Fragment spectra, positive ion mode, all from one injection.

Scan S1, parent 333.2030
m/z 79.0544, intensity 11.0, annotation C6H7+
m/z 81.0700, intensity 55.6, annotation C6H9+
m/z 83.0856, intensity 23.0, annotation C6H11+
m/z 93.0699, intensity 16.1, annotation C7H9+
m/z 95.0855, intensity 64.0, annotation C7H11+
m/z 97.1012, intensity 11.8, annotation C7H13+
m/z 107.0855, intensity 16.4, annotation C8H11+
m/z 109.1012, intensity 40.2, annotation C8H13+
m/z 111.0803, intensity 9.9, annotation C7H11O+
m/z 121.1011, intensity 28.7, annotation C9H13+
m/z 123.1168, intensity 15.3, annotation C9H15+
m/z 125.0961, intensity 12.0, annotation C8H13O+
m/z 135.1167, intensity 16.3, annotation C10H15+
m/z 141.1273, intensity 30.1, annotation C9H17O+
m/z 155.1066, intensity 11.6, annotation C9H15O2+
m/z 155.1430, intensity 19.2, annotation C10H19O+
m/z 159.1016, intensity 19.8, annotation C8H15O3+
m/z 173.1176, intensity 24.4, annotation C9H17O3+
m/z 181.1586, intensity 10.2, annotation C12H21O+
m/z 233.2264, intensity 11.1
m/z 251.2369, intensity 18.2
m/z 261.2208, intensity 18.9
m/z 262.2247, intensity 14.0
m/z 273.0147, intensity 23.2
m/z 279.2315, intensity 53.0
m/z 280.2349, intensity 70.6
m/z 315.0251, intensity 63.0
m/z 333.2037, intensity 100.0, annotation C18H30NaO4+ (precursor)
What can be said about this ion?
C18H30NaO4+; most likely C18H30O4 as [M+Na]+. No structure assigned. This scan alone may not settle the call. Eluted at 4.2 min.

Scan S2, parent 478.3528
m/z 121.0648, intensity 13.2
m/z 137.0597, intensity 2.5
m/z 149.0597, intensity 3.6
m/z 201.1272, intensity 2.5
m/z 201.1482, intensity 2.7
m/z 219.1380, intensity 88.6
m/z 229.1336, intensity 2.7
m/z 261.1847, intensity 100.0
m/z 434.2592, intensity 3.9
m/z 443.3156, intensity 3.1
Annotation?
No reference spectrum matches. Candidate ion formulas, none certain: C28H48NO5+, score 0.75. If right, neutral C28H47NO5, [M+H]+. Under C28H48NO5+: peaks explained: 261.1847 C17H25O2+, 219.1380 C14H19O2+, 121.0648 C8H9O+. Eluted at 5.7 min.

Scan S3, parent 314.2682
m/z 79.0544, intensity 5.6, annotation C6H7+
m/z 81.0700, intensity 30.9, annotation C6H9+
m/z 83.0856, intensity 3.6
m/z 91.0542, intensity 3.7
m/z 93.0699, intensity 11.2, annotation C7H9+
m/z 95.0855, intensity 30.1, annotation C7H11+
m/z 97.0648, intensity 3.8
m/z 97.1012, intensity 4.6, annotation C7H13+
m/z 99.0804, intensity 18.0, annotation C6H11O+
m/z 107.0855, intensity 7.2, annotation C8H11+
m/z 109.1012, intensity 14.6, annotation C8H13+
m/z 121.1011, intensity 16.7, annotation C9H13+
m/z 123.1167, intensity 13.0, annotation C9H15+
m/z 133.1012, intensity 3.8
m/z 135.1168, intensity 7.2, annotation C10H15+
m/z 137.1324, intensity 6.4, annotation C10H17+
m/z 139.1116, intensity 10.3, annotation C9H15O+
m/z 147.1168, intensity 13.7, annotation C11H15+
m/z 149.1324, intensity 4.8, annotation C11H17+
m/z 165.1274, intensity 4.7, annotation C11H17O+
m/z 173.1321, intensity 4.4
m/z 203.1279, intensity 3.5
m/z 243.2107, intensity 6.5, annotation C18H27+
m/z 261.2211, intensity 13.3, annotation C18H29O+
m/z 268.1696, intensity 6.7
m/z 268.2632, intensity 17.0, annotation C17H34NO+
m/z 279.2315, intensity 100.0, annotation C18H31O2+
m/z 314.2688, intensity 7.7, annotation C18H36NO3+ (precursor)
Which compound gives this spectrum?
C18H36NO3+; most likely C18H32O3 as [M+NH4]+. No structure assigned. Eluted at 4.1 min.

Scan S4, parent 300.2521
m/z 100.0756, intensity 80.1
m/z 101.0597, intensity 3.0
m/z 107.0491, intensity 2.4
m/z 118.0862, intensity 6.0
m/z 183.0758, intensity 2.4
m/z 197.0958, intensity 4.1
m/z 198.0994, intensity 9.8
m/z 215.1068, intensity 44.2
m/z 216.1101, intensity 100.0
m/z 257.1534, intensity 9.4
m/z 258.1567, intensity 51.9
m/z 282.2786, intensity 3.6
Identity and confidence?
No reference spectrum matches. No confident formula. Low-mass fragments fit 118.0862 C5H12NO2+, 100.0756 C5H10NO+. Eluted at 4.9 min.

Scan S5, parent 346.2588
m/z 79.0544, intensity 19.0, annotation C6H7+
m/z 81.0701, intensity 38.2, annotation C6H9+
m/z 83.0858, intensity 11.2, annotation C6H11+
m/z 91.0543, intensity 19.0, annotation C7H7+
m/z 93.0700, intensity 49.7, annotation C7H9+
m/z 95.0493, intensity 10.6, annotation C6H7O+
m/z 95.0856, intensity 100.0, annotation C7H11+
m/z 97.0648, intensity 13.6, annotation C6H9O+
m/z 105.0700, intensity 13.8, annotation C8H9+
m/z 107.0857, intensity 25.7, annotation C8H11+
m/z 109.0648, intensity 10.8, annotation C7H9O+
m/z 109.1012, intensity 29.3, annotation C8H13+
m/z 111.0804, intensity 29.8, annotation C7H11O+
m/z 119.0856, intensity 23.3, annotation C9H11+
m/z 121.1012, intensity 26.5, annotation C9H13+
m/z 123.1168, intensity 11.9, annotation C9H15+
m/z 131.0854, intensity 9.3, annotation C10H11+
m/z 133.0649, intensity 10.9, annotation C9H9O+
m/z 133.1012, intensity 16.2, annotation C10H13+
m/z 135.0806, intensity 12.8, annotation C9H11O+
m/z 135.1167, intensity 22.2, annotation C10H15+
m/z 137.0960, intensity 13.1, annotation C9H13O+
m/z 147.1169, intensity 13.6, annotation C11H15+
m/z 235.1695, intensity 14.8, annotation C15H23O2+
m/z 247.2057, intensity 9.4, annotation C17H27O+
m/z 275.2005, intensity 68.3, annotation C18H27O2+
m/z 293.2112, intensity 39.9, annotation C18H29O3+
m/z 328.1721, intensity 26.6
Annotation?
C18H36NO5+; most likely C18H32O5 as [M+NH4]+. No structure assigned. Eluted at 3.5 min.

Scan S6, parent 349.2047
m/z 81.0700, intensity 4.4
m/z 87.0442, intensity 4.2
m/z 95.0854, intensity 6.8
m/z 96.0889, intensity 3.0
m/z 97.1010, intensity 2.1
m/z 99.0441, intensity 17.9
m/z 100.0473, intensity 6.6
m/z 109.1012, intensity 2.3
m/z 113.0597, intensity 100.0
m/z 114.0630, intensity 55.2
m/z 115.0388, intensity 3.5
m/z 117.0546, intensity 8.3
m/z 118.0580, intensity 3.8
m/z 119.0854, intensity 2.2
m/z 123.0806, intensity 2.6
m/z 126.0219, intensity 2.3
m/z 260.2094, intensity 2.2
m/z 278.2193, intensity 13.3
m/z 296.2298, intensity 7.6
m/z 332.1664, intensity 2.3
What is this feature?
C16H30NO7+; most likely C16H26O7 as [M+NH4]+. No structure assigned. The selected precursor is its M+1 isotope peak. Eluted at 4.0 min.

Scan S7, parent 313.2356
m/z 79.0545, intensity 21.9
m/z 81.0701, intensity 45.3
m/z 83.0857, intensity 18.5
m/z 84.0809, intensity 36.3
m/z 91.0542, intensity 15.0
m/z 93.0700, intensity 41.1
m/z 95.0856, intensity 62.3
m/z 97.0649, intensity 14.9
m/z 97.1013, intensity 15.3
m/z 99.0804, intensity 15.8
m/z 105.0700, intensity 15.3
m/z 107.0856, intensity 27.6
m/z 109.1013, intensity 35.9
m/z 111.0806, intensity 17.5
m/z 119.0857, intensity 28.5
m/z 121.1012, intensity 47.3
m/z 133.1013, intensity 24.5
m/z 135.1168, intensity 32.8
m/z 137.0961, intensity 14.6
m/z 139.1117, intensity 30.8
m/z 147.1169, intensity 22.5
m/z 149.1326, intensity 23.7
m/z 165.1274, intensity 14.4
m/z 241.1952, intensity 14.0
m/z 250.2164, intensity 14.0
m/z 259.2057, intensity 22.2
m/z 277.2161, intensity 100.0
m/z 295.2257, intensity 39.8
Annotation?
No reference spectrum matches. No confident formula. Mass differences fit H2O to 295.2257. Low-mass fragments fit 165.1274 C11H17O+, 149.1326 C11H17+, 139.1117 C9H15O+, 137.0961 C9H13O+, 135.1168 C10H15+, 121.1012 C9H13+, 111.0806 C7H11O+, 109.1013 C8H13+, 107.0856 C8H11+, 105.0700 C8H9+, 99.0804 C6H11O+, 97.1013 C7H13+, 97.0649 C6H9O+, 95.0856 C7H11+, 93.0700 C7H9+, 91.0542 C7H7+, 84.0809 C5H10N+, 83.0857 C6H11+, 81.0701 C6H9+, 79.0545 C6H7+. Possible markers: 91.0542 (benzyl or tropylium), 84.0809 (lysine or pipecolate immonium). Eluted at 3.5 min.

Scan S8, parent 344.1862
m/z 84.0809, intensity 2.8
m/z 162.0195, intensity 100.0
m/z 240.2321, intensity 7.3, annotation C15H30NO+
m/z 241.2355, intensity 10.7
m/z 344.1863, intensity 11.0, annotation C15H31NNaO4S+ (precursor)
What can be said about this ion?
[M+Na]+ of C15H31NO4S; probably 2-[dodecanoyl(methyl)amino]ethanesulfonic acid, CCCCCCCCCCCC(=O)N(C)CCS(=O)(=O)O or a near isomer. Eluted at 4.1 min.
Possible structures for C15H31NO4S [M+Na]+ (probability): 2-[dodecanoyl(methyl)amino]ethanesulfonic acid, CCCCCCCCCCCC(=O)N(C)CCS(=O)(=O)O (77%) | something else (23%)

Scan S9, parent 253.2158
m/z 79.0543, intensity 20.7, annotation C6H7+
m/z 81.0700, intensity 44.5, annotation C6H9+
m/z 83.0856, intensity 26.2, annotation C6H11+
m/z 85.0648, intensity 4.6, annotation C5H9O+
m/z 85.1012, intensity 100.0, annotation C6H13+
m/z 91.0541, intensity 11.8, annotation C7H7+
m/z 93.0698, intensity 9.9, annotation C7H9+
m/z 95.0854, intensity 60.1, annotation C7H11+
m/z 97.0647, intensity 4.5, annotation C6H9O+
m/z 97.1011, intensity 27.4, annotation C7H13+
m/z 105.0698, intensity 9.7, annotation C8H9+
m/z 107.0854, intensity 30.3, annotation C8H11+
m/z 109.1011, intensity 29.6, annotation C8H13+
m/z 111.1167, intensity 10.5, annotation C8H15+
m/z 113.0959, intensity 80.6, annotation C7H13O+
m/z 119.0854, intensity 15.3, annotation C9H11+
m/z 121.1010, intensity 12.0, annotation C9H13+
m/z 123.1166, intensity 17.0, annotation C9H15+
m/z 133.1010, intensity 20.5, annotation C10H13+
m/z 135.1166, intensity 10.9, annotation C10H15+
m/z 137.1323, intensity 6.8, annotation C10H17+
m/z 141.1272, intensity 6.3, annotation C9H17O+
m/z 147.1166, intensity 13.0
m/z 151.1480, intensity 5.4, annotation C11H19+
m/z 161.1324, intensity 9.9
m/z 217.1950, intensity 17.5, annotation C16H25+
m/z 235.2055, intensity 7.1, annotation C16H27O+
m/z 253.2157, intensity 6.6, annotation C16H29O2+ (precursor)
Best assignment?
[M+H-H2O]+ of C16H30O3; best candidate, uncertain: 10-keto palmitic acid, CCCCCCC(=O)CCCCCCCCC(=O)O. Likely class: Fatty Acyls. Eluted at 5.2 min.
Possible structures for C16H30O3 [M+H-H2O]+ (probability): 10-keto palmitic acid, CCCCCCC(=O)CCCCCCCCC(=O)O (56%) | something else (44%)

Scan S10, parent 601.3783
m/z 80.0546, intensity 23.6
m/z 87.0441, intensity 30.4, annotation C4H7O2+
m/z 89.0597, intensity 100.0, annotation C4H9O2+
m/z 90.0631, intensity 3.0
m/z 102.0675, intensity 30.9
m/z 107.0702, intensity 2.1
m/z 117.0909, intensity 6.8, annotation C6H13O2+
m/z 124.0806, intensity 11.6
m/z 131.0702, intensity 3.0
m/z 133.0860, intensity 59.0, annotation C6H13O3+
m/z 134.0894, intensity 2.2
m/z 146.0936, intensity 12.1
m/z 155.0989, intensity 7.5
m/z 164.1037, intensity 2.4
m/z 168.1064, intensity 4.9
m/z 177.1123, intensity 26.8, annotation C8H17O4+
m/z 190.1200, intensity 6.5
m/z 199.1260, intensity 9.4
m/z 221.1390, intensity 11.8, annotation C10H21O5+
m/z 365.2780, intensity 2.1
m/z 447.3463, intensity 2.6
Identity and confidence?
Tentative composition C28H57O13+. Eluted at 3.9 min.

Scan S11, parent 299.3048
m/z 268.2631, intensity 100.0, annotation C17H34NO+
m/z 282.2786, intensity 14.7, annotation C18H36NO+
m/z 299.3051, intensity 37.8, annotation C18H39N2O+ (precursor)
Annotation?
[M+H]+ of C18H38N2O; a weak lead is N-[3-(methylamino)propyl]tetradecanamide, CCCCCCCCCCCCCC(=O)NCCCNC or something close to it. Eluted at 4.5 min.
Possible structures for C18H38N2O [M+H]+ (probability): N-[3-(methylamino)propyl]tetradecanamide, CCCCCCCCCCCCCC(=O)NCCCNC (66%) | something else (34%)

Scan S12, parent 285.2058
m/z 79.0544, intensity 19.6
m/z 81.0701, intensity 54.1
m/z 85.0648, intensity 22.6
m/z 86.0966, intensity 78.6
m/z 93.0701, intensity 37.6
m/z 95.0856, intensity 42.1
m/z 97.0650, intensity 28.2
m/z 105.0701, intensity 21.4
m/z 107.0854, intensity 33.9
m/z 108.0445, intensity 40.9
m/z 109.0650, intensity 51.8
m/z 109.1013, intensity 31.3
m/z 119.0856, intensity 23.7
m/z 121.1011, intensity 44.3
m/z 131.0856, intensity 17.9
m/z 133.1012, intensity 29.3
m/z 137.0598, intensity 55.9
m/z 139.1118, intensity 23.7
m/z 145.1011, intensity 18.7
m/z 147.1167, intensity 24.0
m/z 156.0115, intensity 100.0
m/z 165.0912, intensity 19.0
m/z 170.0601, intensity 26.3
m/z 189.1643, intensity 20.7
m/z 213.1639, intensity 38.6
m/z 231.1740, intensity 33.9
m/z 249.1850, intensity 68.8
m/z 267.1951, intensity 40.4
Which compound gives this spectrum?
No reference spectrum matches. No confident formula. Mass differences fit H2O to 267.1951, 2 H2O to 249.1850, 3 H2O to 231.1740. Low-mass fragments fit 139.1118 C9H15O+, 121.1011 C9H13+, 109.1013 C8H13+, 109.0650 C7H9O+, 107.0854 C8H11+, 97.0650 C6H9O+, 95.0856 C7H11+, 93.0701 C7H9+, 86.0966 C5H12N+, 85.0648 C5H9O+, 81.0701 C6H9+, 79.0544 C6H7+. Possible markers: 86.0966 (leucine or isoleucine immonium). Eluted at 3.0 min.

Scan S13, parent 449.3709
m/z 126.0526, intensity 39.4, annotation C4H9NNaO2+
m/z 140.0374, intensity 3.9
m/z 324.3260, intensity 16.8, annotation C21H42NO+
m/z 346.3081, intensity 36.6, annotation C21H41NNaO+
m/z 391.3660, intensity 47.3, annotation C23H48N2NaO+
m/z 449.3716, intensity 100.0, annotation C25H50N2NaO3+ (precursor)
Best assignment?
[M+Na]+ of C25H50N2O3; a weak lead is carboxymethyl-dimethyl-[3-(octadecanoylamino)propyl]azanium, CCCCCCCCCCCCCCCCCC(=O)NCCC[N+](C)(C)CC(=O)[O-] or something close to it. Eluted at 5.6 min.
Possible structures for C25H50N2O3 [M+Na]+ (probability): carboxymethyl-dimethyl-[3-(octadecanoylamino)propyl]azanium, CCCCCCCCCCCCCCCCCC(=O)NCCC[N+](C)(C)CC(=O)[O-] (58%) | something else (42%)

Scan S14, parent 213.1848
m/z 79.0544, intensity 13.2, annotation C6H7+
m/z 81.0700, intensity 47.6, annotation C6H9+
m/z 83.0493, intensity 6.0, annotation C5H7O+
m/z 83.0857, intensity 48.4, annotation C6H11+
m/z 85.0647, intensity 11.0, annotation C5H9O+
m/z 85.1013, intensity 15.0, annotation C6H13+
m/z 88.0757, intensity 23.3
m/z 93.0700, intensity 30.2, annotation C7H9+
m/z 95.0856, intensity 54.8, annotation C7H11+
m/z 97.0649, intensity 27.4, annotation C6H9O+
m/z 97.1013, intensity 53.1, annotation C7H13+
m/z 99.0805, intensity 6.9, annotation C6H11O+
m/z 101.0599, intensity 3.4
m/z 107.0856, intensity 40.6, annotation C8H11+
m/z 109.1011, intensity 20.8, annotation C8H13+
m/z 111.0806, intensity 23.7, annotation C7H11O+
m/z 111.1169, intensity 20.0, annotation C8H15+
m/z 115.0755, intensity 8.4, annotation C6H11O2+
m/z 121.1011, intensity 70.8
m/z 123.1168, intensity 10.1, annotation C9H15+
m/z 125.0963, intensity 18.6, annotation C8H13O+
m/z 135.1168, intensity 48.5, annotation C10H15+
m/z 139.1116, intensity 27.5, annotation C9H15O+
m/z 149.1325, intensity 9.2, annotation C11H17+
m/z 153.1276, intensity 9.5, annotation C10H17O+
m/z 177.1638, intensity 100.0, annotation C13H21+
m/z 195.1744, intensity 35.4, annotation C13H23O+
m/z 213.1833, intensity 3.6, annotation C13H25O2+ (precursor)
Annotation?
[M+H]+ of C13H24O2; a weak lead is delta-Tridecalactone, CCCCCCCCC1CCCC(=O)O1 or something close to it. Likely class: Lactones. Eluted at 5.7 min.

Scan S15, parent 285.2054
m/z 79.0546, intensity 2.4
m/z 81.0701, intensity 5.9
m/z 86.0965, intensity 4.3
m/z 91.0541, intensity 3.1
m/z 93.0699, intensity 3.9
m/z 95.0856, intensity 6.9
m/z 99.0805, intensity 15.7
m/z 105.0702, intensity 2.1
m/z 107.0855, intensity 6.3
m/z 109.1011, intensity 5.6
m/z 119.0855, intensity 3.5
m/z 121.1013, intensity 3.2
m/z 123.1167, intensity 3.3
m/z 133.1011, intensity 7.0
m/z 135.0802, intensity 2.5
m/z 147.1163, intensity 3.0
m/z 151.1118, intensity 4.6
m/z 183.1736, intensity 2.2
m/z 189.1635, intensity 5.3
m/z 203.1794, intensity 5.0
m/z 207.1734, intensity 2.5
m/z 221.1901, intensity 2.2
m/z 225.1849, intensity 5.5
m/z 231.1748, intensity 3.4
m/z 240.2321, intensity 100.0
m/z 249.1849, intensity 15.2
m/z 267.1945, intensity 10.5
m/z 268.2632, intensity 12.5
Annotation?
C16H29O4+; most likely C16H28O4 as [M+H]+. No structure assigned. Much of the strong signal is not assigned to this ion. Eluted at 4.1 min.

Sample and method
Species: Homo sapiens
Instrument: Q Exactive
Sample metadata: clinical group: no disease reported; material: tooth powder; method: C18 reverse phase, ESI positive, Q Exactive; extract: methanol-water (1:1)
Data set: phase2 1000 teeth
